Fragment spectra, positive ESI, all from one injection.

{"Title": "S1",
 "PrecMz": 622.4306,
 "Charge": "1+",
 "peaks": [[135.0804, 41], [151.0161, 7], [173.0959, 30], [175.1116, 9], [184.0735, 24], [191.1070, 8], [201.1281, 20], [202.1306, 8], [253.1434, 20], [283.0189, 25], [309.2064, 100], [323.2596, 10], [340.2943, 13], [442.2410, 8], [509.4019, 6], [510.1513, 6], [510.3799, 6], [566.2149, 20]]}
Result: Assigned ions: 309.2064 C18H29O4+, 253.1434 C14H21O4+, 173.0959 C12H13O+, 135.0804 C9H11O+. Likely formula C35H56O8 ([M+NH4]+, ion C35H60NO8+). Likely class: Benzene and substituted derivatives. RT = 1003 s

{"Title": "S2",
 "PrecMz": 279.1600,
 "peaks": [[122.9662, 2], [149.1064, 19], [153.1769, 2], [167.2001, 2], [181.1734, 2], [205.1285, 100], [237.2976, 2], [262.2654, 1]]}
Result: Tentative composition C16H23O4+. This scan alone may not settle the call. Some main peaks are unassigned, so the spectrum may be mixed. RT = 964 s

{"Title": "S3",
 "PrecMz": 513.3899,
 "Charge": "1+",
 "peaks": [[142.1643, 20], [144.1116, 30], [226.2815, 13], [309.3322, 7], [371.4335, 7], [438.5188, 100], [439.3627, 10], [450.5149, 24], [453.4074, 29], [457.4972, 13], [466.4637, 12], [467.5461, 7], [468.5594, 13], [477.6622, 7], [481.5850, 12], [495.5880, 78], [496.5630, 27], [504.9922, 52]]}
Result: Ion formula C28H53N2O6+; adduct and structure open. This scan alone may not settle the call. Some main peaks are unassigned, so the spectrum may be mixed. RT = 969 s

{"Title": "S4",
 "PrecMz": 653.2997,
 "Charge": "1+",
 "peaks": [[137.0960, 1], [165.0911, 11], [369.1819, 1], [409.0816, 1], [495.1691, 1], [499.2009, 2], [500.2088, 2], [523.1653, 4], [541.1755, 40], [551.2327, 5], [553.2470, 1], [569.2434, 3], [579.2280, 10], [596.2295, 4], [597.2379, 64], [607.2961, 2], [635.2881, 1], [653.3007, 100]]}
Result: Precursor loses C4H8 to 597.2379. Tentative formulas, best first: C29H49O16+ (97% of fragment height). Top candidate: [M+H]+ of C29H48O16. Assuming C29H49O16+: peaks explained: 597.2379 C25H41O16+, 541.1755 C21H33O16+, 165.0911 C10H13O2+. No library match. RT = 1000 s

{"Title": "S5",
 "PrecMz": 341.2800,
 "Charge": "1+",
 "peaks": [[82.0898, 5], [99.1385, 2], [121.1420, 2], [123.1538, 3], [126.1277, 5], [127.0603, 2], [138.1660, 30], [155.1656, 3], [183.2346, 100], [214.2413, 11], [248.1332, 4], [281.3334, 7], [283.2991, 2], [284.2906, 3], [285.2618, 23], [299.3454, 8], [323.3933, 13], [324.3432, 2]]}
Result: Tentative composition C19H37N2O3+. This scan alone may not settle the call. Some main peaks are unassigned, so the spectrum may be mixed. RT = 1003 s

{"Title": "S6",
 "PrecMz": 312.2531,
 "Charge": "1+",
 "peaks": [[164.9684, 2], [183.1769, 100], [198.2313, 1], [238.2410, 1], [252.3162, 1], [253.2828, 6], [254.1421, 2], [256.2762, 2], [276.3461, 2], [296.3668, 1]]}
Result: Tentative composition C18H34NO3+. This scan alone may not settle the call. Some main peaks are unassigned, so the spectrum may be mixed. RT = 960 s

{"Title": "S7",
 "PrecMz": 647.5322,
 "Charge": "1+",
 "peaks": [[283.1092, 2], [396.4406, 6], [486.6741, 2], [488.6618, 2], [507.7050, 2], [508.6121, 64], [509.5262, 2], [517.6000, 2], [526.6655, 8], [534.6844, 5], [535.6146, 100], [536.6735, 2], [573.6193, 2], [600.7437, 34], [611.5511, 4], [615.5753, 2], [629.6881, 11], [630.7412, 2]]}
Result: Reads as inorganic or metal-containing ion. RT = 971 s

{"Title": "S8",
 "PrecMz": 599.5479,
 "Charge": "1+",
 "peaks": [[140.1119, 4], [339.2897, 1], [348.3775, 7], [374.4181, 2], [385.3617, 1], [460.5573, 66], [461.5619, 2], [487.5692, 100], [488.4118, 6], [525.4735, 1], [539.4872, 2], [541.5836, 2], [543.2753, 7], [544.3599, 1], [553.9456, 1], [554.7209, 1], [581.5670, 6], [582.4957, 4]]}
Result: Ion formula C35H67N8+; adduct and structure open. This scan alone may not settle the call. Some main peaks are unassigned, so the spectrum may be mixed. RT = 966 s

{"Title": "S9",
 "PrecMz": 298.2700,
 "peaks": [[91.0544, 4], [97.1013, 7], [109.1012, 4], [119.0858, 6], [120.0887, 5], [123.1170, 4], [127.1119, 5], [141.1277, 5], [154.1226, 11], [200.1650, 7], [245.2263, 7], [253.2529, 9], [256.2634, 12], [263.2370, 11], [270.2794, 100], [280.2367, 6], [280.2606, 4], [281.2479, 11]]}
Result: Low-mass fragments fit 97.1013 C7H13+. No formula scored well. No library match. RT = 978 s

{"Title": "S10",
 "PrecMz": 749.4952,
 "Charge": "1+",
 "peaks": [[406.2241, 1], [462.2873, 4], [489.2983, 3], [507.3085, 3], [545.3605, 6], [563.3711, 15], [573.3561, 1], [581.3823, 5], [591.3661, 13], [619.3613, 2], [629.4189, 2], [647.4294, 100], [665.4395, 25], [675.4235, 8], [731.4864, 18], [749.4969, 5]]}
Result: Precursor loses H2O to 731.4864. Tentative formulas, best first: C46H69O8+ (93% of fragment height); C41H69N2O10+ (100% of fragment height). Top candidate: [M+H]+ of C46H68O8. Assuming C46H69O8+: assigned ions: 731.4864 C46H67O7+, 665.4395 C41H61O7+, 647.4294 C41H59O6+. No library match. RT = 985 s

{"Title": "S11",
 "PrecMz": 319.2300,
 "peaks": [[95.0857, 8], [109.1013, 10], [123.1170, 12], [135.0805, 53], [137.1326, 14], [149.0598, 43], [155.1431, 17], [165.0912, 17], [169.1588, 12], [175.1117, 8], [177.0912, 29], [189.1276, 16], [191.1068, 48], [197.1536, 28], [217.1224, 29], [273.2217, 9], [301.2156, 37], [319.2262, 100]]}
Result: Low-mass fragments fit 109.1013 C8H13+, 95.0857 C7H11+. No formula scored well. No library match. RT = 1001 s

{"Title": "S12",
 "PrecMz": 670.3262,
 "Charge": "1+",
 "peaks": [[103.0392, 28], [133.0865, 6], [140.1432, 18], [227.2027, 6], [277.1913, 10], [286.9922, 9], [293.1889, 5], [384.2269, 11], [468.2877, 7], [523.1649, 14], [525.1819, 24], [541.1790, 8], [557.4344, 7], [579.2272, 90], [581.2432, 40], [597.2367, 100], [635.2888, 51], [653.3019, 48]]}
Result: Precursor loses NH3 to 653.3019, H2O + NH3 to 635.2888. Low-mass fragments fit 140.1432 C9H18N+, 133.0865 C6H13O3+, 103.0392 C4H7O3+. No formula scored well. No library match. RT = 1012 s

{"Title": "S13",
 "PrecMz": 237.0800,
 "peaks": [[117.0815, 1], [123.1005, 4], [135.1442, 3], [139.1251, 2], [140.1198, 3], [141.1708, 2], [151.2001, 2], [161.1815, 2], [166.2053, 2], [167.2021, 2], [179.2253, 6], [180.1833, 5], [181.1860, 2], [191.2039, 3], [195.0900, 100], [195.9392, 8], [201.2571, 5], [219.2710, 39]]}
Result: Tentative composition C10H13N4OS+. This scan alone may not settle the call. Some main peaks are unassigned, so the spectrum may be mixed. RT = 984 s

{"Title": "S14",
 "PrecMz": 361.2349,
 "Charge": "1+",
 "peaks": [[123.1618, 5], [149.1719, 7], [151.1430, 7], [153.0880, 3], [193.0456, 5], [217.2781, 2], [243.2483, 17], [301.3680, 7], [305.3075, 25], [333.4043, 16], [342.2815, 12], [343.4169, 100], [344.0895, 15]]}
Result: Tentative composition C20H34NaO4+. This ion alone may not settle the call. Some main peaks are unassigned, so the spectrum may be mixed. RT = 956 s

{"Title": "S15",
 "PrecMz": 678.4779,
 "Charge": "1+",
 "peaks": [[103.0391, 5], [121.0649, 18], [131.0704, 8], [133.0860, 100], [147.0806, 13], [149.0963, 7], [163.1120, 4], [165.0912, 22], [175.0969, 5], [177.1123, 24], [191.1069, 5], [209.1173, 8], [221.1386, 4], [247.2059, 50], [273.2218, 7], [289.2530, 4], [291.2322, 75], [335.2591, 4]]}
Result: Fragment formulas: 291.2322 C19H31O2+, 247.2059 C17H27O+, 133.0860 C6H13O3+. Tentatively CCCCCCCCCc1ccc(OCCOCCOCCOCCOCCOCCOCCOCCOCCOCCO)cc1 or a related isomer (C35H64O11, [M+NH4]+). Likely class: Phenol ethers. RT = 1006 s.
Chance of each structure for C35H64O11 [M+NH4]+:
  CCCCCCCCCc1ccc(OCCOCCOCCOCCOCCOCCOCCOCCOCCOCCO)cc1, p=34%
  CC(C)CC(C)CC(C)c1ccc(OCCOCCOCCOCCOCCOCCOCCOCCOCCOCCO)cc1, p=6%
  CCC(C)CCC(CC)c1ccc(OCCOCCOCCOCCOCCOCCOCCOCCOCCOCCO)cc1, p=6%
  CCCCCCC(C)(C)c1ccc(OCCOCCOCCOCCOCCOCCOCCOCCOCCOCCO)cc1, p=4%
  CC(C)CCCCCCc1ccc(OCCOCCOCCOCCOCCOCCOCCOCCOCCOCCO)cc1, p=3%
  something else, p=47%

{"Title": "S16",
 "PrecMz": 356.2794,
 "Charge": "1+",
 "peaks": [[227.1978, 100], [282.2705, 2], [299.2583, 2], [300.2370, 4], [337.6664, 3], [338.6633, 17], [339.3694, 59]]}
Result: Ion formula C20H38NO4+; adduct and structure open. This scan alone may not settle the call. Some main peaks are unassigned, so the spectrum may be mixed. RT = 970 s

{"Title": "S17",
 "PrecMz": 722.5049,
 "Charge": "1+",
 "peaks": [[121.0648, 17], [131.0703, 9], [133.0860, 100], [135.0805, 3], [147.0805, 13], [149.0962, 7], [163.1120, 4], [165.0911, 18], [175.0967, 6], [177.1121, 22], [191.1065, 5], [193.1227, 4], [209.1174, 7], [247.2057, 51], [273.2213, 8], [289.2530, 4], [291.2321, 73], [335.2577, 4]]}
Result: Fragment formulas: 291.2321 C19H31O2+, 133.0860 C6H13O3+. Tentatively CCCCCCCCCc1ccc(OCCOCCOCCOCCOCCOCCOCCOCCOCCOCCOCCO)cc1 or a related isomer (C37H68O12, [M+NH4]+). Likely class: Phenol ethers. RT = 991 s.
Chance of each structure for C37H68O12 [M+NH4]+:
  CCCCCCCCCc1ccc(OCCOCCOCCOCCOCCOCCOCCOCCOCCOCCOCCO)cc1, p=39%
  CCCCCCC(C)(C)c1ccc(OCCOCCOCCOCCOCCOCCOCCOCCOCCOCCOCCO)cc1, p=5%
  CCC(C)CCC(CC)c1ccc(OCCOCCOCCOCCOCCOCCOCCOCCOCCOCCOCCO)cc1, p=5%
  CCCCCC(C)(CC)c1ccc(OCCOCCOCCOCCOCCOCCOCCOCCOCCOCCOCCO)cc1, p=4%
  something else, p=47%

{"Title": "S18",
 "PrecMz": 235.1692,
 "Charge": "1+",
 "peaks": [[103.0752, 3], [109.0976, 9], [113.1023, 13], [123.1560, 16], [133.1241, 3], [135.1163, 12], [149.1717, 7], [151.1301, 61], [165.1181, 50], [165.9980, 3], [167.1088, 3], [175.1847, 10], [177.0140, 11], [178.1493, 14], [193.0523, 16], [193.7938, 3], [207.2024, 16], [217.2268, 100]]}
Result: Ion formula C15H23O2+; adduct and structure open. This scan alone may not settle the call. Some main peaks are unassigned, so the spectrum may be mixed. RT = 997 s

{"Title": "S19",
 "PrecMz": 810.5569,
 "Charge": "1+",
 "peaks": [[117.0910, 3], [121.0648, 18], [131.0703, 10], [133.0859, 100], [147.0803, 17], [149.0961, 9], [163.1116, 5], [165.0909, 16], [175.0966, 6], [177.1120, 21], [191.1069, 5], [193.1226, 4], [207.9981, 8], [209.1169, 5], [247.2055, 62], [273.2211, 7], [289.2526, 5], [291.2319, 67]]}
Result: Fragments: 291.2319 C19H31O2+, 247.2055 C17H27O+, 133.0859 C6H13O3+. Tentatively CCCCCCCCCc1ccc(OCCOCCOCCOCCOCCOCCOCCOCCOCCOCCOCCOCCOCCO)cc1 or a related isomer (C41H76O14, [M+NH4]+). Likely class: Phenol ethers. RT = 959 s.
Chance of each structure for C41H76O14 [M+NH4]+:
  CCCCCCCCCc1ccc(OCCOCCOCCOCCOCCOCCOCCOCCOCCOCCOCCOCCOCCO)cc1, p=38%
  CCC(C)CCC(CC)c1ccc(OCCOCCOCCOCCOCCOCCOCCOCCOCCOCCOCCOCCOCCO)cc1, p=6%
  CCCCCCC(C)(C)c1ccc(OCCOCCOCCOCCOCCOCCOCCOCCOCCOCCOCCOCCOCCO)cc1, p=5%
  CCCCCC(C)(CC)c1ccc(OCCOCCOCCOCCOCCOCCOCCOCCOCCOCCOCCOCCOCCO)cc1, p=4%
  something else, p=47%

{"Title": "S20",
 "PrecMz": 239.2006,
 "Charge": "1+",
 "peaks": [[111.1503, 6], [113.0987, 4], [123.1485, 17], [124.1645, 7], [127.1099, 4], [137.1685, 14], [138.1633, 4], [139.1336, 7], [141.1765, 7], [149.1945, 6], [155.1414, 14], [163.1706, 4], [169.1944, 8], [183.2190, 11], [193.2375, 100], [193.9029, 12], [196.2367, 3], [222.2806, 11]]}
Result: Tentative composition C15H27O2+. This scan alone may not settle the call. Some main peaks are unassigned, so the spectrum may be mixed. RT = 976 s

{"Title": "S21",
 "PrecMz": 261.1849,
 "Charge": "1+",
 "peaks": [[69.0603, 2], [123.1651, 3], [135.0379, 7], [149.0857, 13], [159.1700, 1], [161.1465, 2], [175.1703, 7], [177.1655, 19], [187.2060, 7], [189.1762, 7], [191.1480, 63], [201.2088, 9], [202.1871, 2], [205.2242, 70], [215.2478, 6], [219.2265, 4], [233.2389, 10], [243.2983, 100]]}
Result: Tentative composition C17H25O2+. This scan alone may not settle the call. Some main peaks are unassigned, so the spectrum may be mixed. RT = 972 s

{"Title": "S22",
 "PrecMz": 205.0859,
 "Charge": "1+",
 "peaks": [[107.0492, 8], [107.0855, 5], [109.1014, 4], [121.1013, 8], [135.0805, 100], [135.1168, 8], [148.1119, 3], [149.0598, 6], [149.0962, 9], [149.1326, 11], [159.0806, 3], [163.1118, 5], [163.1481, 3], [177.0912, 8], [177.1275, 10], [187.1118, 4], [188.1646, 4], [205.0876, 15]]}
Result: Peaks explained: 177.0912 C11H13O2+, 149.0962 C10H13O+, 135.0805 C9H11O+, 107.0492 C7H7O+. Tentative composition C12H13O3+. RT = 1007 s

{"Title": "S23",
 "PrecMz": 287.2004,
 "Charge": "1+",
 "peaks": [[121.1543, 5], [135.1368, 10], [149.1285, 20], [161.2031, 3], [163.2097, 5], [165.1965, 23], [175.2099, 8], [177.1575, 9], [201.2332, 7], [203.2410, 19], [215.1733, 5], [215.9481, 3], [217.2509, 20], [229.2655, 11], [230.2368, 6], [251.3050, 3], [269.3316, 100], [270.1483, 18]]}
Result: Ion formula C19H27O2+; adduct and structure open. This scan alone may not settle the call. Some main peaks are unassigned, so the spectrum may be mixed. RT = 952 s

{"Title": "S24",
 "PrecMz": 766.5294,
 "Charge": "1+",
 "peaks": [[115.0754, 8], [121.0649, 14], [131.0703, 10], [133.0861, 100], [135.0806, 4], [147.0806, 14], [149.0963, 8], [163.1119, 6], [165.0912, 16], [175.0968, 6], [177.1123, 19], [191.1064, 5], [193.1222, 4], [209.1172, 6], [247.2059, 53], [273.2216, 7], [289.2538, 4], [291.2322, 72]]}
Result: Fragment formulas: 291.2322 C19H31O2+, 133.0861 C6H13O3+. Tentatively CCCCCCCCCc1ccc(OCCOCCOCCOCCOCCOCCOCCOCCOCCOCCOCCOCCO)cc1 or a related isomer (C39H72O13, [M+NH4]+). Likely class: Phenol ethers. RT = 975 s.
Chance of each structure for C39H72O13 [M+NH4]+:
  CCCCCCCCCc1ccc(OCCOCCOCCOCCOCCOCCOCCOCCOCCOCCOCCOCCO)cc1, p=36%
  CCC(C)CCC(CC)c1ccc(OCCOCCOCCOCCOCCOCCOCCOCCOCCOCCOCCOCCO)cc1, p=4%
  CCCCCCC(C)(C)c1ccc(OCCOCCOCCOCCOCCOCCOCCOCCOCCOCCOCCOCCO)cc1, p=3%
  something else, p=57%

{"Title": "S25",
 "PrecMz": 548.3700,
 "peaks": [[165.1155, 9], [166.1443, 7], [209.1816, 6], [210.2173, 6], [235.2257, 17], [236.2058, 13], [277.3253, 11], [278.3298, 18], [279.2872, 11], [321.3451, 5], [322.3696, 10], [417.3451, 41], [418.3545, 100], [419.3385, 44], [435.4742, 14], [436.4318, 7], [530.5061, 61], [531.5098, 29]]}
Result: Tentative composition C28H55NO7P+. RT = 1014 s

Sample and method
Organism or sample type: Homo sapiens
Mass spectrometer: LTQ Orbitrap Velos
Study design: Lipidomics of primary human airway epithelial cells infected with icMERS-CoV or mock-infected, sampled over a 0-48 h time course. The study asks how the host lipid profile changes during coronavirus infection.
Sample: time: 24 h; material: primary human airway epithelial cells; method: lipidomics LC-MS/MS positive mode, HSS T3 column, LTQ Orbitrap Velos; treatment: mock infection
Study: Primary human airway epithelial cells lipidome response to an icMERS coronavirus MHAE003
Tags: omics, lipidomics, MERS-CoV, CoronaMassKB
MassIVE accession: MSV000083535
